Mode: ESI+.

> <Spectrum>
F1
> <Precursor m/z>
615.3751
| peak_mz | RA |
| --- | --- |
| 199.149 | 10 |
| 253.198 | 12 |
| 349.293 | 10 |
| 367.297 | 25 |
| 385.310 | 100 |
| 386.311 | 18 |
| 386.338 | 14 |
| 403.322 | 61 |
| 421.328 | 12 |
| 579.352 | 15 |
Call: Fragment formulas: 579.352 C32H51O9+, 403.322 C26H43O3+, 385.310 C26H41O2+, 349.293 C19H41O5+, 253.198 C19H25+, 199.149 C15H19+. Likely formula C32H54O11 ([M+H]+, ion C32H55O11+). Likely class: Steroids and steroid derivatives. (p = 0.75). Elutes at 245 s.

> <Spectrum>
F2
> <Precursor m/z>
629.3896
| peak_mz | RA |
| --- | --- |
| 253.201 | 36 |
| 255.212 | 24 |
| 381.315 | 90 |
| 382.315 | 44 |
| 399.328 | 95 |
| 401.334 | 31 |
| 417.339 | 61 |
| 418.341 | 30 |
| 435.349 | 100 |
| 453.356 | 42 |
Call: Best ion formula, uncertain: C33H57O11+. A better scan would help confirm this. Elutes at 251 s.

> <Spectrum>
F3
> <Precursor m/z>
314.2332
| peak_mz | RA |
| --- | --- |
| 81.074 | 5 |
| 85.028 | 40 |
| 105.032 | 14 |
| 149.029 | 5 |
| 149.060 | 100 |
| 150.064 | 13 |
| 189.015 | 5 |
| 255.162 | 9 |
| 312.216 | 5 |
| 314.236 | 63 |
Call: The ion is C17H32NO4+. A better scan would help confirm this. (p = 0.96). Elutes at 244 s.

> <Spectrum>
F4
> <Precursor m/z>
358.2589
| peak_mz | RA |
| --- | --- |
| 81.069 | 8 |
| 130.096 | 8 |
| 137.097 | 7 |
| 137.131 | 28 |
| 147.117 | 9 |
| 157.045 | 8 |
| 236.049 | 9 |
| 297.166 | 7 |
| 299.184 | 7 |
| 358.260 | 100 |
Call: Best ion formula, uncertain: C19H36NO5+. A better scan would help confirm this. Elutes at 243 s.

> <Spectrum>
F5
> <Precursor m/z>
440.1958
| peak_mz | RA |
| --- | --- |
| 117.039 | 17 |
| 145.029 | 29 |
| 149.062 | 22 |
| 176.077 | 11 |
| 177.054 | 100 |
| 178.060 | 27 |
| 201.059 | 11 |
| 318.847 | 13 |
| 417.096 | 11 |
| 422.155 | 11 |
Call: Best ion formula, uncertain: C21H30NO9+. A better scan would help confirm this. (p = 0.72). Elutes at 228 s.

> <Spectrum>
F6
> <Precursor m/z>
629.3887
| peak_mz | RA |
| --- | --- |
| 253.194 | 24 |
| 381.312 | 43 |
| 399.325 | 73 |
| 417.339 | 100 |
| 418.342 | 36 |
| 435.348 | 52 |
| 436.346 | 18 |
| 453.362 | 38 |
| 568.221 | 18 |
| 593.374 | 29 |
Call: Best ion formula, uncertain: C33H57O11+. A better scan would help confirm this. (p = 0.77). Elutes at 250 s.
Chance of each structure for C33H56O11 [M+H]+: CC(CC(CC(C)(C)O)OC1OC(C(=O)O)C(O)C(O)C1O)C1CCC2C3C(O)CC4CC(O)CCC4(C)C3CC(O)C12C: 16%; something else: 84%

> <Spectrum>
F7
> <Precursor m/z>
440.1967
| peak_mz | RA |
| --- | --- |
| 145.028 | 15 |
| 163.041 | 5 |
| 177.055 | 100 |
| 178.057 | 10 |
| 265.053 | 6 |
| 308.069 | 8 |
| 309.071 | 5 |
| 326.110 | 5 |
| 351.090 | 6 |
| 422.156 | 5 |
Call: Best ion formula, uncertain: C21H30NO9+. A better scan would help confirm this. (p = 0.66). Elutes at 248 s.

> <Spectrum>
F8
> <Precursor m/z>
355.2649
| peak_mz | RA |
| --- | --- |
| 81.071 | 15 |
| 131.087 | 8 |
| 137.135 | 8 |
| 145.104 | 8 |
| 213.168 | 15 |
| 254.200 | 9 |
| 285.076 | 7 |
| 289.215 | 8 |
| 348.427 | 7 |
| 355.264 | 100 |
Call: Fragment formulas: 289.215 C19H29O2+, 131.087 C10H11+, 81.071 C6H9+. Best ion formula, uncertain: C24H35O2+. Elutes at 240 s.

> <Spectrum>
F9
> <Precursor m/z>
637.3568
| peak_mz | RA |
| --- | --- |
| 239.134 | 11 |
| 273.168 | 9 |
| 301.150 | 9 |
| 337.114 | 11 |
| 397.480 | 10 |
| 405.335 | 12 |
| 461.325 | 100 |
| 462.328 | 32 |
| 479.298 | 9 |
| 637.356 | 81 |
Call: Best ion formula, uncertain: C32H54NaO11+. A better scan would help confirm this. (p = 0.76). Elutes at 247 s.

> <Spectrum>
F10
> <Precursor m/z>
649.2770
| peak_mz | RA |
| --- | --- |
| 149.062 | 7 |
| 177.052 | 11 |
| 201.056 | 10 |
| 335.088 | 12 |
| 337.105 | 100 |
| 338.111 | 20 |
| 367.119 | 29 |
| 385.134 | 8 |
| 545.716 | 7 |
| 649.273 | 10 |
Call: Likely formula C35H40N2O10 ([M+H]+, ion C35H41N2O10+). A better scan would help confirm this. (p = 0.79). Elutes at 228 s.

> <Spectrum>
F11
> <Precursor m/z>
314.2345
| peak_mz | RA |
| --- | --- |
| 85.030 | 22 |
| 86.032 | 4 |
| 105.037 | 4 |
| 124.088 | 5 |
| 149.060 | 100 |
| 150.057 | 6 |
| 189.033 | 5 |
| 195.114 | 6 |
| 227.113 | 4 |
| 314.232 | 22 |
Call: The ion is C17H32NO4+. A better scan would help confirm this. (p = 0.92). Elutes at 240 s.

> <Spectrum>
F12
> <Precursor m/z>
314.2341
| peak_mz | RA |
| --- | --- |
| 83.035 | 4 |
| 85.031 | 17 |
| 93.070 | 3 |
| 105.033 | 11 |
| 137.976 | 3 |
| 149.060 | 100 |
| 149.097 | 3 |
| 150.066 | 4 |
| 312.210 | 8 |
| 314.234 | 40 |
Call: The ion is C17H32NO4+. A better scan would help confirm this. (p = 0.97). Elutes at 243 s.

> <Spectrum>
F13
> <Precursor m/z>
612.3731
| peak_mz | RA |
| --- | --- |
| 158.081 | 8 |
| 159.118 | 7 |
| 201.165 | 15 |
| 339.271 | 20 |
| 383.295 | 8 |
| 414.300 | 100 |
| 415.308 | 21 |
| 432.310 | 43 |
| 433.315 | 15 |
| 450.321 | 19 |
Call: Likely formula C32H53NO10 ([M+H]+, ion C32H54NO10+). Likely class: Steroids and steroid derivatives. A better scan would help confirm this. (p = 0.90). Elutes at 255 s.
Chance of each structure for C32H53NO10 [M+H]+: CC(CCC(=O)NCC(=O)O)C1CCC2C3C(O)CC4CC(OC5OC(CO)C(O)C(O)C5O)CCC4(C)C3CCC12C (in silico): 12%; CC(CCC(=O)NCC(=O)O)C1CCC2C3CCC4CC(OC5OC(CO)C(O)C(O)C5O)CCC4(C)C3CC(O)C12C: 10%; something else: 78%

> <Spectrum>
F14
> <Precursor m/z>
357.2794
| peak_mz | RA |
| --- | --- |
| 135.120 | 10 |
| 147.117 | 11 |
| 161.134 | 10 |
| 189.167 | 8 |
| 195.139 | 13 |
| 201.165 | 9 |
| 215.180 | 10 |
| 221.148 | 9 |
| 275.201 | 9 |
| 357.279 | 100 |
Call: The ion is C24H37O2+. Elutes at 261 s.

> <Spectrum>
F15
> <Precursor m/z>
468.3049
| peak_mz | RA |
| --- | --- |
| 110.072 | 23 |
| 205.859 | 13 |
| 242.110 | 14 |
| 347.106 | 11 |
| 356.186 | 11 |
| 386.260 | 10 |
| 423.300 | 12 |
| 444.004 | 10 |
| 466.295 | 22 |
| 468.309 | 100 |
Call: Best ion formula, uncertain: C27H43NNaO4+. This ion alone may not settle the call. Elutes at 223 s.

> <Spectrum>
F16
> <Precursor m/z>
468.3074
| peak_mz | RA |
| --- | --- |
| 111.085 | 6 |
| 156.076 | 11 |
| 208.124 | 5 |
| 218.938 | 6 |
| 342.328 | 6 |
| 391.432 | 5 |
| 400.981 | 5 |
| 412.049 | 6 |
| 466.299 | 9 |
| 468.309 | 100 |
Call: Best ion formula, uncertain: C27H43NNaO4+. This ion alone may not settle the call. Elutes at 229 s.

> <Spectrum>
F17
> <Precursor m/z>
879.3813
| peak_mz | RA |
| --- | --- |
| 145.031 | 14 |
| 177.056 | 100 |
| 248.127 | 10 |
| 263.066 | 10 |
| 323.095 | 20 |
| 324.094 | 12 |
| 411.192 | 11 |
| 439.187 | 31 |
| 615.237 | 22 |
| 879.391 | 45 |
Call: Best ion formula, uncertain: C48H55N4O12+. A better scan would help confirm this. (p = 0.72). Elutes at 228 s.

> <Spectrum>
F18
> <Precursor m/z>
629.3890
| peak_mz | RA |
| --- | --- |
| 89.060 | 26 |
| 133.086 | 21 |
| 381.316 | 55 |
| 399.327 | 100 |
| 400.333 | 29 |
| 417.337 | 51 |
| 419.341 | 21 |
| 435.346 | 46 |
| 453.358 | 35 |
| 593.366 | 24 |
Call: Best ion formula, uncertain: C33H57O11+. A better scan would help confirm this. (p = 0.86). Elutes at 252 s.
Chance of each structure for C33H56O11 [M+H]+: CC(CC(CC(C)(C)O)OC1OC(C(=O)O)C(O)C(O)C1O)C1CCC2C3C(O)CC4CC(O)CCC4(C)C3CC(O)C12C: 12%; something else: 88%

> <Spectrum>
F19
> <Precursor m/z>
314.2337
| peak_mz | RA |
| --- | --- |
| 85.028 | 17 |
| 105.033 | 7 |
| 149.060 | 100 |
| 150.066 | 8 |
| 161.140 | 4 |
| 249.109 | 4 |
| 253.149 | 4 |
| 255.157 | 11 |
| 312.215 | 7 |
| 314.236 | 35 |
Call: The ion is C17H32NO4+. A better scan would help confirm this. (p = 0.96). Elutes at 241 s.

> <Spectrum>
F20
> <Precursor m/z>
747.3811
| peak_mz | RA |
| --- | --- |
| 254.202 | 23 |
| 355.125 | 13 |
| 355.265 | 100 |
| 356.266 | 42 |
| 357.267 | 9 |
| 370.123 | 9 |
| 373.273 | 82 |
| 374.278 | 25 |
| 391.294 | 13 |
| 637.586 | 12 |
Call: Likely formula C36H58O16 ([M+H]+, ion C36H59O16+). Likely class: Steroids and steroid derivatives. (p = 0.75). Elutes at 231 s.

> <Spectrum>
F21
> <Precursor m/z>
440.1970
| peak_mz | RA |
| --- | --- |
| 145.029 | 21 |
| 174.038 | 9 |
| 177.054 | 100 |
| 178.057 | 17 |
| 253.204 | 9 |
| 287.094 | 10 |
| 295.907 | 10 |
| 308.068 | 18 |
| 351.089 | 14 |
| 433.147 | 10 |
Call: Best ion formula, uncertain: C21H30NO9+. A better scan would help confirm this. (p = 0.69). Elutes at 249 s.

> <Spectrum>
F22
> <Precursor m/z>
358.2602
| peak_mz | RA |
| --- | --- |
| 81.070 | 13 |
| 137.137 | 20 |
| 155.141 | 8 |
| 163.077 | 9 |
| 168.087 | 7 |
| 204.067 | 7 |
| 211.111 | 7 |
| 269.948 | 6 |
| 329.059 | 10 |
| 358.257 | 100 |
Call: Best ion formula, uncertain: C19H36NO5+. A better scan would help confirm this. Elutes at 244 s.

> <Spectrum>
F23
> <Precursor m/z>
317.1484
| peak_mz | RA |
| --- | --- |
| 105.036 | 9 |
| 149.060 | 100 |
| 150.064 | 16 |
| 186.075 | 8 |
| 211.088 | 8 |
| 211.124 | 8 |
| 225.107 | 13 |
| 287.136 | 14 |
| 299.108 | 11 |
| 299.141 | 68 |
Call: Likely formula C17H20N2O4 ([M+H]+, ion C17H21N2O4+). A better scan would help confirm this. (p = 0.78). Elutes at 224 s.

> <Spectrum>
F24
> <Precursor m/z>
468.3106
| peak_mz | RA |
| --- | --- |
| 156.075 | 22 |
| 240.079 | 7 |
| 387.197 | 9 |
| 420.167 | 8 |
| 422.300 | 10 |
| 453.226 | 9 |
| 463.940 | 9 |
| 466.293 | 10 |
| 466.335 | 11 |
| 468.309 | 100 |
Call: The ion is C27H43NNaO4+. This ion alone may not settle the call. Elutes at 229 s.

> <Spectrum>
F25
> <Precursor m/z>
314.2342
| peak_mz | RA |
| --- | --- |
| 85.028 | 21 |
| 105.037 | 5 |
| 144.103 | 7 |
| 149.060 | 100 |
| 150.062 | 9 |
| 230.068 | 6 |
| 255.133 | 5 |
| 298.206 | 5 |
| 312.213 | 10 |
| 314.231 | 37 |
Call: The ion is C17H32NO4+. A better scan would help confirm this. (p = 0.97). Elutes at 241 s.

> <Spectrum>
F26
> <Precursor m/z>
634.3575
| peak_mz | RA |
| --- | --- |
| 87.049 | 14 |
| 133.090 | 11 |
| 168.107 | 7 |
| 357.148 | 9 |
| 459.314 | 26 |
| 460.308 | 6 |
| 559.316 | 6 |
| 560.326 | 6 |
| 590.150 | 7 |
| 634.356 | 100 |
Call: Likely formula C32H53NO10 ([M+Na]+, ion C32H53NNaO10+). Likely class: Steroids and steroid derivatives. This ion alone may not settle the call. (p = 0.86). Elutes at 256 s.

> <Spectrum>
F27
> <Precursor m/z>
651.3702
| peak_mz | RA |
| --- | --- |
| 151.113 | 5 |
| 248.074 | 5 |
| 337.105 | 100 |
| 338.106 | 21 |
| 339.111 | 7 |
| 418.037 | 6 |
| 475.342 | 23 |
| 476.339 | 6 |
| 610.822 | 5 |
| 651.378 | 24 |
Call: Best ion formula, uncertain: C33H56NaO11+. A better scan would help confirm this. (p = 0.66). Elutes at 251 s.

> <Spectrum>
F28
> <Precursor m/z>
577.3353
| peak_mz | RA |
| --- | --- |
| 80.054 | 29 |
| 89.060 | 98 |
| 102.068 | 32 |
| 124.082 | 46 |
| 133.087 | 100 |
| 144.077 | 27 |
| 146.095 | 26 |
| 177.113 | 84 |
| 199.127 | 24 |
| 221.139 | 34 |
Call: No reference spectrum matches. No confident formula. Fragments with one fitting formula: 89.060 C4H9O2+. Often a marker: 89.060 (polyethylene glycol unit); isomers are possible. Elutes at 257 s.

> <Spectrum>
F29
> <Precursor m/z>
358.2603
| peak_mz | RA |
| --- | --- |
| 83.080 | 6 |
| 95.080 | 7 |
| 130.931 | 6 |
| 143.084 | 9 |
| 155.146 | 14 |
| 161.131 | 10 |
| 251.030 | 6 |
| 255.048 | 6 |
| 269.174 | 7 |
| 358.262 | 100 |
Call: Best ion formula, uncertain: C19H36NO5+. A better scan would help confirm this. Elutes at 242 s.

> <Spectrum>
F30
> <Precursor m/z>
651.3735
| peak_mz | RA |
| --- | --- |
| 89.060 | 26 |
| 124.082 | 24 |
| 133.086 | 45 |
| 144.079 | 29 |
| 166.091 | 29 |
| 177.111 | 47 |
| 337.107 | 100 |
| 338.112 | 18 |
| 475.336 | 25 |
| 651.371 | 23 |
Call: Best ion formula, uncertain: C33H56NaO11+. A better scan would help confirm this. (p = 0.72). Elutes at 254 s.

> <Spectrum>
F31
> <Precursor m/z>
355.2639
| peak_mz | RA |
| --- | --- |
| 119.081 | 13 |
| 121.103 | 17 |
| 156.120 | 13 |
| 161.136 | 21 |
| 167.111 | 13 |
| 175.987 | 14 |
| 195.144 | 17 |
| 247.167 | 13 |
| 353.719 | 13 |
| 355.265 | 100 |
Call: The ion is C24H35O2+. A better scan would help confirm this. Elutes at 240 s.

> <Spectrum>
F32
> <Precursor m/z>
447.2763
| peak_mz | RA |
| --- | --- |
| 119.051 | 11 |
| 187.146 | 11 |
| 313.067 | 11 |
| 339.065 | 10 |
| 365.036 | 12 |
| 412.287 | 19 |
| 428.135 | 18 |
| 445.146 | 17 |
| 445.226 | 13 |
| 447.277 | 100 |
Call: Best ion formula, uncertain: C24H40NaO6+. This ion alone may not settle the call. Elutes at 231 s.

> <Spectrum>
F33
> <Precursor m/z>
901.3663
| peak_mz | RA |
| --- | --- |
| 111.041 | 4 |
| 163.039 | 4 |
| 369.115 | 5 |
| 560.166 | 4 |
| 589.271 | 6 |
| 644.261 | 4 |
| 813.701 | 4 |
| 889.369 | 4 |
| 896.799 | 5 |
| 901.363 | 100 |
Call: Best ion formula, uncertain: C48H54N4NaO12+. This ion alone may not settle the call. (p = 0.71). Elutes at 228 s.

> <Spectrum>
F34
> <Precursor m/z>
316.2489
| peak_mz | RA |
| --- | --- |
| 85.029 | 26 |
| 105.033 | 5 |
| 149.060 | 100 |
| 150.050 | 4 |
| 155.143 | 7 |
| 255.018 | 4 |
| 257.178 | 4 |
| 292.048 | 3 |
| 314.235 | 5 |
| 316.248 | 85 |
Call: Best ion formula, uncertain: C17H34NO4+. (p = 0.69). Elutes at 259 s.

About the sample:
Organism: Homo sapiens
Mass spectrometer: impact
Preparation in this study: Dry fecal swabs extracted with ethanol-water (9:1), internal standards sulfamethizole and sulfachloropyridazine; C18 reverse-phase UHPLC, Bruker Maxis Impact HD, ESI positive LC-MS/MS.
Sample metadata: clinical group: healthy; method: C18 reverse phase, ESI positive, Maxis Impact HD; material: feces; extract: ethanol-water (9:1); time: day 6
Data set: Malawi Legume Study
Accession: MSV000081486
